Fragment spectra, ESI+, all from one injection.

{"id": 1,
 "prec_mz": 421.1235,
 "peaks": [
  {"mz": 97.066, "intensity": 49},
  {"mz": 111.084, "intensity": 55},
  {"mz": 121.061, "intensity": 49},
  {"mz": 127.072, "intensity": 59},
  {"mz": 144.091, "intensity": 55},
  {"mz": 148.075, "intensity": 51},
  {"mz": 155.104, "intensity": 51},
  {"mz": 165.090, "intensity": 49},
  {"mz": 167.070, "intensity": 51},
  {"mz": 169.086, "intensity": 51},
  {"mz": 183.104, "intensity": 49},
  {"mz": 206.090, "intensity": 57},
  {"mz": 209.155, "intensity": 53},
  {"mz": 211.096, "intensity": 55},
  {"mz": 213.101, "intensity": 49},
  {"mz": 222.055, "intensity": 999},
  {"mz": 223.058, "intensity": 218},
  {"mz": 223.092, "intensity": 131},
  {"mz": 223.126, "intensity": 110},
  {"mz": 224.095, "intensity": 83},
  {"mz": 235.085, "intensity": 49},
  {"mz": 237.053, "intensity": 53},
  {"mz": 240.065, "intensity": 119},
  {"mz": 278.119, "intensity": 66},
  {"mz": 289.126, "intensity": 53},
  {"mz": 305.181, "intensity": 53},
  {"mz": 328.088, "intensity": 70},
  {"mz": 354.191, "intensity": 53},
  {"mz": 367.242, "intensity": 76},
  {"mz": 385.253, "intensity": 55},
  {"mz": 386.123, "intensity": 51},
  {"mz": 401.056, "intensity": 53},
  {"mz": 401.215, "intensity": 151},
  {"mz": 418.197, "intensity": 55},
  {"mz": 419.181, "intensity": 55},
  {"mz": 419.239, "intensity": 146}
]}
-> Ion formula probably C18H26N2NaO4S2+. A better scan would help confirm this. Confidence 0.66. RT = 225 s.
Assigned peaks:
127.072 = C5H12NaO2+
148.075 = C9H10NO+
165.090 = C10H13O2+
167.070 = C9H11O3+
169.086 = C9H13O3+
223.126 = C12H19N2S+
224.095 = C8H18NO4S+

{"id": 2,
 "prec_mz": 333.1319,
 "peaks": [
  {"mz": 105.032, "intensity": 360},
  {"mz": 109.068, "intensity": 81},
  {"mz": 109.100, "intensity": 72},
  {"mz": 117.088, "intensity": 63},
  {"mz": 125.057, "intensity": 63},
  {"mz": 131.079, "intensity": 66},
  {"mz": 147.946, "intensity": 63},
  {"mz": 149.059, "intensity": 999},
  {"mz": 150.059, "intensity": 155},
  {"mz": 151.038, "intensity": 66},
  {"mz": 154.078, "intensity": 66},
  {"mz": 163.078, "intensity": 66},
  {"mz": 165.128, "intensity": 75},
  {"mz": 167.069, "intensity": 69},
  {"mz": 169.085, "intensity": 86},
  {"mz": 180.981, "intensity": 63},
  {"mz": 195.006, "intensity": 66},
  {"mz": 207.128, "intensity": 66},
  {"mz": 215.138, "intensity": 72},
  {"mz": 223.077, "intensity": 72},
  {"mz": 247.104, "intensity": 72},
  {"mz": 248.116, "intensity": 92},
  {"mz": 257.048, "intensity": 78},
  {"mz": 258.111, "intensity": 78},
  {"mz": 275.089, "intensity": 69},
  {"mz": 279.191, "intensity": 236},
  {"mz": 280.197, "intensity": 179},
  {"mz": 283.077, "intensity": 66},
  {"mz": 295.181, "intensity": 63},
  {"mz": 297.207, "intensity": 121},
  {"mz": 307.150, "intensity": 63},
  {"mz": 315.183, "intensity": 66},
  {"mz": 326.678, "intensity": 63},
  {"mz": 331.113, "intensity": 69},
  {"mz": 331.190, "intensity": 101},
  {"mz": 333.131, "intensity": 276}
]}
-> Ion formula probably C18H21O6+. Another ion of the same compound would help confirm this. Confidence 0.59. RT = 221 s.
Assigned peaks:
105.032 = C7H5O+
109.100 = C8H13+
149.059 = C9H9O2+
151.038 = C8H7O3+
165.128 = C11H17O+
167.069 = C9H11O3+
169.085 = C9H13O3+
275.089 = C15H15O5+ loss of C3H6O
333.131 = C18H21O6+ precursor

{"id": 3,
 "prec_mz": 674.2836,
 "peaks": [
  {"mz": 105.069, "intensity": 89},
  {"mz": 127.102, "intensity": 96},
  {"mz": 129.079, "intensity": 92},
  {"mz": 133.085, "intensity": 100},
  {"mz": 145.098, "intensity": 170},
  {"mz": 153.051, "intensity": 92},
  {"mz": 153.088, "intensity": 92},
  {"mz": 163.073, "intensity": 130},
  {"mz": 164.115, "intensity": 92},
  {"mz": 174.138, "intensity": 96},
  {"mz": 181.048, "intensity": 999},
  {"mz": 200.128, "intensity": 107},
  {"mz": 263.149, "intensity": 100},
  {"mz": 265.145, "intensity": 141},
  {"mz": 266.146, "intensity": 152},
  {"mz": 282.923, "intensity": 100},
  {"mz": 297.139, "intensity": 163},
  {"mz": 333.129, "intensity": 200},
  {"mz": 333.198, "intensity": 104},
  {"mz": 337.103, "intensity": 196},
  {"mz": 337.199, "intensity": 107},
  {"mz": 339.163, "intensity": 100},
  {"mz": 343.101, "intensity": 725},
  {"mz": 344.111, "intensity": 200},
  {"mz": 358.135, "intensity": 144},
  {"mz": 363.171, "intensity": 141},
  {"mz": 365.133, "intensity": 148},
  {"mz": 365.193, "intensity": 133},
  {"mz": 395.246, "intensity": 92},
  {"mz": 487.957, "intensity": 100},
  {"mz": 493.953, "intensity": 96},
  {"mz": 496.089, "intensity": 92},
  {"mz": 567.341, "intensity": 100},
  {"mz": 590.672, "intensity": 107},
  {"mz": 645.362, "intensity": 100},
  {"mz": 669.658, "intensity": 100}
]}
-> Ion formula probably C34H44NO13+. A better scan would help confirm this. Confidence 0.85. RT = 220 s.
Assigned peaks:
105.069 = C8H9+
133.085 = C6H13O3+
163.073 = C10H11O2+
181.048 = C9H9O4+
200.128 = C10H18NO3+
263.149 = C12H23O6+
337.199 = C19H29O5+
339.163 = C14H27O9+
343.101 = C15H19O9+
344.111 = C18H18NO6+
358.135 = C12H24NO11+
363.171 = C27H23O+
365.193 = C20H29O6+

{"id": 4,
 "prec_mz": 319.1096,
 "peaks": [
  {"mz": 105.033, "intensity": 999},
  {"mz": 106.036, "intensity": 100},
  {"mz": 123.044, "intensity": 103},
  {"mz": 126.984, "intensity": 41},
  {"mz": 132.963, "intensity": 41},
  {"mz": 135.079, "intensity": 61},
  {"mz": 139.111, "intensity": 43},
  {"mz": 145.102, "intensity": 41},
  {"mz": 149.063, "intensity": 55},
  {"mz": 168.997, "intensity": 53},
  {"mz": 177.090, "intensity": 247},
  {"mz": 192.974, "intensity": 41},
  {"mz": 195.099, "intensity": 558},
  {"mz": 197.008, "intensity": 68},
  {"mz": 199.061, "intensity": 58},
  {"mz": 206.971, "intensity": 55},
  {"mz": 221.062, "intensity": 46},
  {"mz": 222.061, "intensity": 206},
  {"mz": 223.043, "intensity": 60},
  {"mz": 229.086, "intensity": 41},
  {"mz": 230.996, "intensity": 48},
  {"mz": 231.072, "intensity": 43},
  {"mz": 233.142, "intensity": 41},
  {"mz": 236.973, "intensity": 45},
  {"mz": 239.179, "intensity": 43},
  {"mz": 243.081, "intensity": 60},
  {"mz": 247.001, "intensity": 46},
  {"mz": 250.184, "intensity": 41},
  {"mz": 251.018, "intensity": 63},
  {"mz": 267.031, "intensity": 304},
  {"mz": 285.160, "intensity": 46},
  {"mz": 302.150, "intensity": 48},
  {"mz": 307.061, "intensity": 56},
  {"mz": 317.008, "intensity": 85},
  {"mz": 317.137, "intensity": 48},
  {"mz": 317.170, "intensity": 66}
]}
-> Probably not a sample metabolite as such: calcium adduct ion, CaC12H24N2O3Cl+. Confidence 0.54. RT = 231 s

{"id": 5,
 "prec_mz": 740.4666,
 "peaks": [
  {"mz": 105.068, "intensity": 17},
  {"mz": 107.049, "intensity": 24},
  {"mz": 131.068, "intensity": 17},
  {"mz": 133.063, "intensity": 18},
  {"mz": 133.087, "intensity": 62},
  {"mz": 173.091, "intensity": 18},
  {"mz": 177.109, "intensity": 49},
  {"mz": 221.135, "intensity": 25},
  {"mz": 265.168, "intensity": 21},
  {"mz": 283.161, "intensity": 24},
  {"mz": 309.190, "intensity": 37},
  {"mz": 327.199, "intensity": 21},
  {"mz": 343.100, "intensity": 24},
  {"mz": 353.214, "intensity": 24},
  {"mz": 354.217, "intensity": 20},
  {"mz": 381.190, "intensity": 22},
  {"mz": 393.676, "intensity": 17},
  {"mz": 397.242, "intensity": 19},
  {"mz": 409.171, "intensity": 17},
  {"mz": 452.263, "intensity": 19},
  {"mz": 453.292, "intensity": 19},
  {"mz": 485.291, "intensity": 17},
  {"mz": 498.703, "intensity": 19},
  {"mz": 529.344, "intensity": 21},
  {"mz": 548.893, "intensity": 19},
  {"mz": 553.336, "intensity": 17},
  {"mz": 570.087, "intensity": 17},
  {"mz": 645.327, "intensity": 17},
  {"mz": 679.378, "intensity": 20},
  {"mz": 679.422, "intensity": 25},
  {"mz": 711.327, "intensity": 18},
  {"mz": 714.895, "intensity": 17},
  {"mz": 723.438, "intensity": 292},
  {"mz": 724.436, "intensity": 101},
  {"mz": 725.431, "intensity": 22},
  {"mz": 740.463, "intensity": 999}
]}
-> Ion formula probably C32H70NO17+. A better scan would help confirm this. Confidence 0.72. RT = 186 s.
Assigned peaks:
105.068 = C8H9+
107.049 = C7H7O+
131.068 = C6H11O3+
133.063 = C9H9O+
133.087 = C6H13O3+
177.109 = C8H17O4+
221.135 = C10H21O5+
309.190 = C14H29O7+
327.199 = C14H31O8+
343.100 = C15H19O9+
353.214 = C16H33O8+
381.190 = C20H29O7+
397.242 = C18H37O9+
723.438 = C32H67O17+ loss of NH3
724.436 = C31H66NO17+ loss of CH4
740.463 = C32H70NO17+ precursor

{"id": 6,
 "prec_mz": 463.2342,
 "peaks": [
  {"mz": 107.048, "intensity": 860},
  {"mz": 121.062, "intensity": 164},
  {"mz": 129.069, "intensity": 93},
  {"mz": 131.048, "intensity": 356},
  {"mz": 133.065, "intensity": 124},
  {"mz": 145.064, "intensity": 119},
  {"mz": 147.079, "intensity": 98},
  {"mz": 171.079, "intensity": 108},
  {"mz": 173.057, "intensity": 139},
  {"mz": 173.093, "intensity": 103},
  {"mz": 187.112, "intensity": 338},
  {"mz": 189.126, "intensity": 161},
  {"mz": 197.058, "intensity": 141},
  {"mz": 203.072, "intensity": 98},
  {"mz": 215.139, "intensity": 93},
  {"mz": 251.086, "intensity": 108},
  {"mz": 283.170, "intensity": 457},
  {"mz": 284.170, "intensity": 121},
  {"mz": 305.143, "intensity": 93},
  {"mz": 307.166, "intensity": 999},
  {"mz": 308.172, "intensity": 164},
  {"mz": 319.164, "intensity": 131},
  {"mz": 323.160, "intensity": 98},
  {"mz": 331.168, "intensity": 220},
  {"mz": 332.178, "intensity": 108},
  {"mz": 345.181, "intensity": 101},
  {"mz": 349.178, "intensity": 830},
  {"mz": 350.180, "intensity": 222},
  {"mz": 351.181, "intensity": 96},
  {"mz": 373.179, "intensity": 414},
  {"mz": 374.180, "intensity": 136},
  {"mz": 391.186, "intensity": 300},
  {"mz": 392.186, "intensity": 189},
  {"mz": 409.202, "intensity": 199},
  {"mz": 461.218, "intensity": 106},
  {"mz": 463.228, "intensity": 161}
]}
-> Likely formula C25H34O8 ([M+H]+, ion C25H35O8+). Confidence 0.95. RT = 213 s.
Assigned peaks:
107.048 = C7H7O+
129.069 = C10H9+
131.048 = C9H7O+
133.065 = C9H9O+
145.064 = C10H9O+
147.079 = C10H11O+
171.079 = C12H11O+
173.057 = C11H9O2+
173.093 = C12H13O+
187.112 = C13H15O+
189.126 = C13H17O+
197.058 = C13H9O2+
251.086 = C20H11+
283.170 = C19H23O2+
319.164 = C22H23O2+
331.168 = C23H23O2+
345.181 = C24H25O2+
349.178 = C23H25O3+
373.179 = C25H25O3+ loss of H10O5
391.186 = C25H27O4+ loss of H8O4
409.202 = C25H29O5+ loss of 3 H2O
463.228 = C25H35O8+ precursor
Candidates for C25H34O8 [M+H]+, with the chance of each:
0.10 OCC1OC(OC(CCCCc2ccc(O)cc2)CCc2ccc(O)cc2)C(O)C(O)C1O
0.90 not listed

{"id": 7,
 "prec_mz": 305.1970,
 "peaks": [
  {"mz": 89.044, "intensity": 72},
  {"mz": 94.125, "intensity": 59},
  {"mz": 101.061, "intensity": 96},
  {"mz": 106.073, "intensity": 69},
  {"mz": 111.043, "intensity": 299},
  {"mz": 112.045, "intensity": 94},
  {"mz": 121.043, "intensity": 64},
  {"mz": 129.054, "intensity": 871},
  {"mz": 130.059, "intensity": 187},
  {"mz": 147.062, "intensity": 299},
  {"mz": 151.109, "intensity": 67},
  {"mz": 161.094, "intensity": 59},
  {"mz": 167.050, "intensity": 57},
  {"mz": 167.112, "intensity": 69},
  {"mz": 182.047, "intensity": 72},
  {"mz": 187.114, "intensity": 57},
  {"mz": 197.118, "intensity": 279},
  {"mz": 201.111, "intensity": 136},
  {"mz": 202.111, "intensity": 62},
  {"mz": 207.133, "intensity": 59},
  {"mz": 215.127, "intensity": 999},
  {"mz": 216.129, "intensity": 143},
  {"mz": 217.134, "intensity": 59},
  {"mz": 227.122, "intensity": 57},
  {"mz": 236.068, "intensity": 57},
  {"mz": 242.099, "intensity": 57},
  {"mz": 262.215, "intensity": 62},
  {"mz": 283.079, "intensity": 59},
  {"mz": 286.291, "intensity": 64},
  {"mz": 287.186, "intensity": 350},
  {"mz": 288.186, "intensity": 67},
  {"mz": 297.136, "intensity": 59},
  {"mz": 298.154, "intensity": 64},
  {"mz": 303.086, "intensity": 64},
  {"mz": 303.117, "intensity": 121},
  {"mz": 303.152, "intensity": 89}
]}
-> Ion formula probably C15H29O6+. Confidence 0.60. RT = 216 s.
Assigned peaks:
111.043 = C6H7O2+
129.054 = C6H9O3+
151.109 = C10H15O+
161.094 = C11H13O+
201.111 = C10H17O4+
215.127 = C11H19O4+ loss of C4H10O2
287.186 = C15H27O5+ loss of H2O
Candidates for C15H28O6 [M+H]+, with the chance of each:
0.14 CCCC(C(=O)OC(C)C(C)O)C(=O)OC(C)C(C)(C)O
0.05 6-(dibutoxymethoxy)-6-oxohexanoic acid, CCCCOC(OCCCC)OC(=O)CCCCC(=O)O
0.03 6-(5,5-diethoxypentoxy)-6-oxohexanoic acid, CCOC(CCCCOC(=O)CCCCC(=O)O)OCC
0.78 not listed

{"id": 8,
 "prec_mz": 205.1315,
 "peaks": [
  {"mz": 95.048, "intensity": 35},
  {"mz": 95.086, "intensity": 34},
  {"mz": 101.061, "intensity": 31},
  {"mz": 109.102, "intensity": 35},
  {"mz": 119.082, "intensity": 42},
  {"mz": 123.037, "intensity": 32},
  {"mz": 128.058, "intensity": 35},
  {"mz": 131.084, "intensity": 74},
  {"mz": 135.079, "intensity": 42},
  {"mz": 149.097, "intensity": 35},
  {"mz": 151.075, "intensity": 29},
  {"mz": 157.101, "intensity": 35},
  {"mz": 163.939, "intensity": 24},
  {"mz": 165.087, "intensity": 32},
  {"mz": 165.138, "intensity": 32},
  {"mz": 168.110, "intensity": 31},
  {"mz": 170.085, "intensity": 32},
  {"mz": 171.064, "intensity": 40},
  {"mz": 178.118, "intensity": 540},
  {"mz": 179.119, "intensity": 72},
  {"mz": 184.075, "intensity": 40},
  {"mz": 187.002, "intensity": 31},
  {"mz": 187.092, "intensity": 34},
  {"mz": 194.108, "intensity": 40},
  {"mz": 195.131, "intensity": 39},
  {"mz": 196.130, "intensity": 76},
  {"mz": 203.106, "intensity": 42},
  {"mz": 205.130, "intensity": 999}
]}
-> Ion formula probably C10H18N2NaO+. A better scan would help confirm this. Confidence 0.87. RT = 191 s.
Assigned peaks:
95.086 = C7H11+
109.102 = C8H13+ loss of C2H5N2NaO
165.138 = C10H17N2+ loss of HNaO
178.118 = C9H17NNaO+ loss of HCN
205.130 = C10H18N2NaO+ precursor

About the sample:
Species: Homo sapiens
Instrument: maXis
Preparation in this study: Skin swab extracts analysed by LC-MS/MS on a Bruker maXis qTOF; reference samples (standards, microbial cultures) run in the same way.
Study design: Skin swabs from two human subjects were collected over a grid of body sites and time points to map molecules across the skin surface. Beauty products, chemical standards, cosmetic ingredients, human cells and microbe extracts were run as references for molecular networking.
Material: skin swab
Dataset: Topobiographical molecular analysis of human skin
